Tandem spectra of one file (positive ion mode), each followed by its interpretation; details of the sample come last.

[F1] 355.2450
# MAJOR
355.2442 [C18H36NaO5+ (precursor)]
# MODERATE
90.0549
# MINOR
95.0854 [C7H11+],76.0392,81.0698 [C6H9+],83.0854 [C6H11+],109.1011 [C8H13+],57.0701 [C4H9+],69.0699 [C5H9+],97.1010 [C7H13+],71.0855 [C5H11+],67.0543 [C5H7+],314.2685,85.1011 [C6H13+]
-> C18H36NaO5+; most likely C18H36O5 as [M+Na]+. No structure assigned. Another ion of the same compound would help confirm this. Confidence 0.92. Observed at 7.3 min.

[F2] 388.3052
# MAJOR
188.1279 [C9H18NO3+]
# MODERATE
83.0854 [C6H11+],95.0854 [C7H11+],206.1385 [C9H20NO4+ loss of C12H22O],81.0698 [C6H9+],109.1011 [C8H13+],97.1011 [C7H13+]
# MINOR
69.0699 [C5H9+],86.0600 [C4H8NO+],101.0596 [C5H9O2+],111.0803 [C7H11O+],129.0908 [C7H13O2+],55.0545 [C4H7+],351.2893
-> Best ion formula, uncertain: C21H42NO5+. Confidence 0.57. Observed at 7.0 min.

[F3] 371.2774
# MAJOR
371.2782 [C19H40NaO5+ (precursor)],283.2627 [C18H35O2+ loss of CH5NaO3]
# MODERATE
95.0841,109.0998,81.0686,57.0691 [C4H9+],97.0998,225.2210 [C15H29O+ loss of C4H11NaO4],101.0583,83.0842,111.0426,123.1167 [C9H15+],129.0545 [C6H9O3+],71.0844
-> C19H40NaO5+; most likely C19H40O5 as [M+Na]+. No structure assigned. Likely class: Organooxygen compounds. Another ion of the same compound would help confirm this. Confidence 0.81. Observed at 7.0 min.

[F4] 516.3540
# MAJOR
103.0388 [C4H7O3+],87.0439 [C4H7O2+],71.0855 [C5H11+]
# MODERATE
89.0595,57.0701 [C4H9+],131.0701 [C6H11O3+],227.1273 [C12H19O4+],85.1011 [C6H13+],373.1851 [C18H29O8+ loss of C9H21N],133.0858,241.1430 [C13H21O4+],121.0646 [C8H9O+],83.0854 [C6H11+],95.0854 [C7H11+]
-> [M+NH4]+ of C27H46O8; a weak lead is CCCCCCCCCc1ccc(OCCOCCOCCOCCOCCOCC(=O)O)cc1 or something close to it. Confidence 0.50. Observed at 7.1 min.
Candidates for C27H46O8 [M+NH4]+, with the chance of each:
  CCCCCCCCCc1ccc(OCCOCCOCCOCCOCCOCC(=O)O)cc1, p=34%
  CCCCCCC(C)(C)c1ccc(OCCOCCOCCOCCOCCOCC(=O)O)cc1 (in silico), p=3%
  not listed, p=63%

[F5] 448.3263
# MAJOR
369.2971,413.2893 [C23H41O6+ loss of H2O + NH3]
# MODERATE
285.2421 [C17H33O3+ loss of C6H13NO4],185.0807 [C9H13O4+],111.0440 [C6H7O2+],57.0701 [C4H9+],101.0597 [C5H9O2+],129.0544 [C6H9O3+],71.0855 [C5H11+],143.0702 [C7H11O3+],203.0913 [C9H15O5+],95.0854 [C7H11+],85.1011 [C6H13+],414.2926
-> Best ion formula, uncertain: C23H46NO7+. Another ion of the same compound would help confirm this. Confidence 0.66. Observed at 7.5 min.

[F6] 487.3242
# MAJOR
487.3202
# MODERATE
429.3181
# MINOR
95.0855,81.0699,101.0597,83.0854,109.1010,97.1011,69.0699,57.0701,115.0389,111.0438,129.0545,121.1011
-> Formula candidates: C24H48NaO8+, score 0.58. The first would be C24H48O8 as [M+Na]+. If C24H48NaO8+: main product ions: 429.3181 C22H46NaO6+, 129.0545 C6H9O3+, 121.1011 C9H13+, 115.0389 C5H7O3+, 111.0438 C6H7O2+, 109.1010 C8H13+, 101.0597 C5H9O2+, 97.1011 C7H13+, 95.0855 C7H11+, 83.0854 C6H11+, 81.0699 C6H9+, 69.0699 C5H9+, 57.0701 C4H9+. Observed at 7.3 min.

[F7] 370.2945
# MAJOR
227.1275 [C12H19O4+ loss of C9H21N],121.0647 [C8H9O+],71.0855 [C5H11+]
# MODERATE
165.0909 [C10H13O2+],85.1011 [C6H13+],95.0854 [C7H11+],57.0701 [C4H9+],89.0596,81.0699 [C6H9+],109.1011 [C8H13+],83.0854 [C6H11+],133.0858,69.0699 [C5H9+],97.1011 [C7H13+]
-> C21H40NO4+; most likely C21H36O4 as [M+NH4]+. No structure assigned. This scan alone may not settle the call. Confidence 0.85. Observed at 7.1 min.

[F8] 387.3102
# MAJOR
101.0596 [C5H9O2+],325.3289,129.0544 [C6H9O3+],111.0439 [C6H7O2+],147.0650 [C6H11O4+]
# MODERATE
97.1011 [C7H13+],83.0854 [C6H11+],69.0699 [C5H9+],351.2890 [C22H39O3+ loss of 2 H2O],57.0701 [C4H9+],55.0545 [C4H7+],95.0854 [C7H11+],111.1167 [C8H15+],81.0698 [C6H9+]
-> Best ion formula, uncertain: C22H43O5+. Confidence 0.53. Observed at 7.2 min.

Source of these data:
Source given for the study: built environment
Acquired on: Q Exactive
Study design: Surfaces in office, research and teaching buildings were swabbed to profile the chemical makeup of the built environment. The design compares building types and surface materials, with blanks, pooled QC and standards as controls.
Method: C18 positive ESI Q Exactive Plus
Setting: office building
Extract: 50% ethanol
Surface location: stair_handrail
Material: metal surface swab
Dataset: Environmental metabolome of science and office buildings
